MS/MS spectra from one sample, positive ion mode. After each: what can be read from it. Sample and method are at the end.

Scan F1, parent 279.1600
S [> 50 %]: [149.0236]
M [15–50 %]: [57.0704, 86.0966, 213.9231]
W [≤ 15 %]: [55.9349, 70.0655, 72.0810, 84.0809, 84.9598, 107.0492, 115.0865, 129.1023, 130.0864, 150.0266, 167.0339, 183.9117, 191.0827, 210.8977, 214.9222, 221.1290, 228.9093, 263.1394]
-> Fragments with one fitting formula: 86.0966 C5H12N+, 84.0809 C5H10N+, 72.0810 C4H10N+, 70.0655 C4H8N+, 57.0704 C4H9+. Possible markers: 86.0966 (leucine or isoleucine immonium). It comes off at 1.7 min.

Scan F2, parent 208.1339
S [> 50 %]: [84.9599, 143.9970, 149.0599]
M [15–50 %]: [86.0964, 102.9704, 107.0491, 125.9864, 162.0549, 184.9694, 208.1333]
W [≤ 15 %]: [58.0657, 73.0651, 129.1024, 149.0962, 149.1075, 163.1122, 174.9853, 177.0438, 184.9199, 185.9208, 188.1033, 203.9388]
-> Best ion formula, uncertain: C12H18NO2+. The call may need more than this one scan. Some main peaks are unassigned, so the spectrum may be mixed. It comes off at 1.7 min.

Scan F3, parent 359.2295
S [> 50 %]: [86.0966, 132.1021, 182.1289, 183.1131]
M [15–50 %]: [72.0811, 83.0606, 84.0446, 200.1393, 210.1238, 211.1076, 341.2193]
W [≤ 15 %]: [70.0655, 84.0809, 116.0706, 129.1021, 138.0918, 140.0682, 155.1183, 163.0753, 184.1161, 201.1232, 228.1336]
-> [M+H]+ of C16H30N4O5; a weak lead is Gln-Val-Leu, CC(C)CC(NC(=O)C(NC(=O)C(N)CCC(N)=O)C(C)C)C(=O)O or something close to it. It comes off at 1.7 min.
Candidates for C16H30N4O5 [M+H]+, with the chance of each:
0.33 Gln-Val-Leu, CC(C)CC(NC(=O)C(NC(=O)C(N)CCC(N)=O)C(C)C)C(=O)O
0.12 Gln-Val-Ile, CCC(C)C(NC(=O)C(NC(=O)C(N)CCC(N)=O)C(C)C)C(=O)O
0.55 other

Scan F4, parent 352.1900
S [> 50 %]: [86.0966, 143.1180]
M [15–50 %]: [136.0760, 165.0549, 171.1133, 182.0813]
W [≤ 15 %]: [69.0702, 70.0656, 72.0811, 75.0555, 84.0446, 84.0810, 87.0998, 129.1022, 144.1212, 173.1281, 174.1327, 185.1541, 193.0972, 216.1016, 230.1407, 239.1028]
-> [M+H]+ of C17H25N3O5; a weak lead is Gly-Ile-Tyr, CCC(C)C(NC(=O)CN)C(=O)NC(Cc1ccc(O)cc1)C(=O)O or something close to it. It comes off at 1.7 min.
Candidates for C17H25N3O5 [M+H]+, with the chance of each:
0.07 Gly-Leu-Tyr, CC(C)CC(NC(=O)CN)C(=O)NC(Cc1ccc(O)cc1)C(=O)O
0.06 Gly-Ile-Tyr, CCC(C)C(NC(=O)CN)C(=O)NC(Cc1ccc(O)cc1)C(=O)O
0.06 Ile-Gly-Tyr, CCC(C)C(N)C(=O)NCC(=O)NC(Cc1ccc(O)cc1)C(=O)O
0.05 Leu-Gly-Tyr, CC(C)CC(N)C(=O)NCC(=O)NC(Cc1ccc(O)cc1)C(=O)O
0.76 other

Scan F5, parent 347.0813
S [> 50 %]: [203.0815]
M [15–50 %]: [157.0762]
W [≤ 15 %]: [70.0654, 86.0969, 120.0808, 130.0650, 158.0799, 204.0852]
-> Ranked ion formulas (unconfirmed): C15H15N4O4S+, score 0.64. If right, neutral C15H14N4O4S, [M+H]+. Fragments with one fitting formula: 70.0654 C4H8N+. It comes off at 1.7 min.

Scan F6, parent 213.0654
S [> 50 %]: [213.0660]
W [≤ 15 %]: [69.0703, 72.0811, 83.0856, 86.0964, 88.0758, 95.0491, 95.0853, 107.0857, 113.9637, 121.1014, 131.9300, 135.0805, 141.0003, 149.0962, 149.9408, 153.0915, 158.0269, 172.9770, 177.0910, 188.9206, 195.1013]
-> Fragments with one fitting formula: 95.0853 C7H11+, 88.0758 C4H10NO+, 72.0811 C4H10N+. It comes off at 1.7 min.

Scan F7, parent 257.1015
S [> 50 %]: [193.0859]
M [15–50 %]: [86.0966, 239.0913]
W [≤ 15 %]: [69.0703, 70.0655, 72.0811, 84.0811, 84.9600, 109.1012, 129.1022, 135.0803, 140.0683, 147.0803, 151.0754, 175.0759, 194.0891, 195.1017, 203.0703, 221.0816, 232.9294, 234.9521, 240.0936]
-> Ranked ion formulas (unconfirmed): C13H13N4O2+, score 0.08. Neutral losses: H2O to 239.0913, CH2O2 + H2O to 193.0859. Fragments with one fitting formula: 86.0966 C5H12N+, 84.0811 C5H10N+, 72.0811 C4H10N+, 70.0655 C4H8N+. Possible markers: 86.0966 (leucine or isoleucine immonium). It comes off at 1.7 min.

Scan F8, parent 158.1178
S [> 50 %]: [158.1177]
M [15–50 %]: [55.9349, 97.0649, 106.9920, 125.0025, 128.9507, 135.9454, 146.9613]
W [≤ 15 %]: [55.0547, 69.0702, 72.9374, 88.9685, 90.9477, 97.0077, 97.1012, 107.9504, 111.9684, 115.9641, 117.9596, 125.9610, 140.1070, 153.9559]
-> Composition C8H16NO2+; not identified further. This scan alone may not settle the call. Some main peaks are unassigned, so the spectrum may be mixed. It comes off at 1.8 min.

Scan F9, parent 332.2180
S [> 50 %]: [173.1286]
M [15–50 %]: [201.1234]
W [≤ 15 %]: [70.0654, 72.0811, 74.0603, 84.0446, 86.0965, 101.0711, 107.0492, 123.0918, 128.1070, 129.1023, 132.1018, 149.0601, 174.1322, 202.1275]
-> C15H30N3O5+; most likely C15H29N3O5 as [M+H]+. No structure assigned. It comes off at 1.8 min.
Candidates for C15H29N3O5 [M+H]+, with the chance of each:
0.20 Thr-Val-Leu, CC(C)CC(NC(=O)C(NC(=O)C(N)C(C)O)C(C)C)C(=O)O
0.14 Thr-Val-Ile, CCC(C)C(NC(=O)C(NC(=O)C(N)C(C)O)C(C)C)C(=O)O
0.66 other

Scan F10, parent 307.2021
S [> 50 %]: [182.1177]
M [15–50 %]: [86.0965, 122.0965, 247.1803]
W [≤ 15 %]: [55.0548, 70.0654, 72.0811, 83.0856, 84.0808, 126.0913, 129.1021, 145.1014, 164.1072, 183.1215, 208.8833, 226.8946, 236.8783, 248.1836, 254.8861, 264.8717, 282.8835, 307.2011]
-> Best ion formula, uncertain: C17H27N2O3+. It comes off at 1.8 min.

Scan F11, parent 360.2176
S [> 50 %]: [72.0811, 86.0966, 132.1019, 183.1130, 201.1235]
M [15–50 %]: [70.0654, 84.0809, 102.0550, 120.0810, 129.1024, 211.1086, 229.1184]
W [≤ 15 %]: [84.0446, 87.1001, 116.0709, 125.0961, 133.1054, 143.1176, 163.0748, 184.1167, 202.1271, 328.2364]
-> Best ion formula, uncertain: C21H30NO4+. The call may need more than this one scan. It comes off at 1.8 min.

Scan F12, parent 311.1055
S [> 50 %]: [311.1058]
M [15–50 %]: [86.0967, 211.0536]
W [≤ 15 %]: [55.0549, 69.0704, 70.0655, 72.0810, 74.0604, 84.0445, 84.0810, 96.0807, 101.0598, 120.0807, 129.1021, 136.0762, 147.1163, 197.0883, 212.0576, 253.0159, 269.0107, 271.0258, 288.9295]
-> Ranked ion formulas (unconfirmed): C14H19N2O4S+, score 0.25. Fragments with one fitting formula: 120.0807 C8H10N+, 96.0807 C6H10N+, 86.0967 C5H12N+, 84.0810 C5H10N+, 74.0604 C3H8NO+, 72.0810 C4H10N+, 70.0655 C4H8N+, 55.0549 C4H7+. Possible markers: 120.0807 (phenylalanine immonium), 86.0967 (leucine or isoleucine immonium), 84.0810 (lysine or pipecolate immonium). It comes off at 1.8 min.

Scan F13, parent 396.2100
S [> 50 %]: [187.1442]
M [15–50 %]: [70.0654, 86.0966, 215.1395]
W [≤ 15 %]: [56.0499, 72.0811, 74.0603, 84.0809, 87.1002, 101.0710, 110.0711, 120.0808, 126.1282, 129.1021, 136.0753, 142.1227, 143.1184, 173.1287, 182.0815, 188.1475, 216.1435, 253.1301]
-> C19H30N3O6+; most likely C19H29N3O6 as [M+H]+. No structure assigned. Class: Polypeptides. It comes off at 1.8 min.
Candidates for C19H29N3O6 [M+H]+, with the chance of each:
0.27 Thr-Leu-Tyr, CC(C)CC(NC(=O)C(N)C(C)O)C(=O)NC(Cc1ccc(O)cc1)C(=O)O
0.11 Thr-Ile-Tyr, CCC(C)C(NC(=O)C(N)C(C)O)C(=O)NC(Cc1ccc(O)cc1)C(=O)O
0.62 other

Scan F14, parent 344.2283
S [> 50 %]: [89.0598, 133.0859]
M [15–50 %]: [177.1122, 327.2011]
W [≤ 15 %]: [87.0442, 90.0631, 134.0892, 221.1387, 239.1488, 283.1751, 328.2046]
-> [M+NH4]+ of C14H30O8; best candidate, uncertain: heptaethylene glycol, OCCOCCOCCOCCOCCOCCOCCO. Class: Organooxygen compounds. It comes off at 1.8 min.
Candidates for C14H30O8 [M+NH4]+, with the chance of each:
0.70 heptaethylene glycol, OCCOCCOCCOCCOCCOCCOCCO
0.30 other

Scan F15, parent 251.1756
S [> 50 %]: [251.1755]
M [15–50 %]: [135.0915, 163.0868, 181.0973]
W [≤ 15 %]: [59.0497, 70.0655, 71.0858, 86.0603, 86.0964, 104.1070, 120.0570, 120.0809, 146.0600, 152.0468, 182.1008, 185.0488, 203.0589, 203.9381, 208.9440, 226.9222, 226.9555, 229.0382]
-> C14H23N2O2+; most likely C14H22N2O2 as [M+H]+. No structure assigned. It comes off at 1.8 min.

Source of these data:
Organism or sample type: Rattus norvegicus
MS platform: Q Exactive
Material: feces
Study: ONR RatStudy
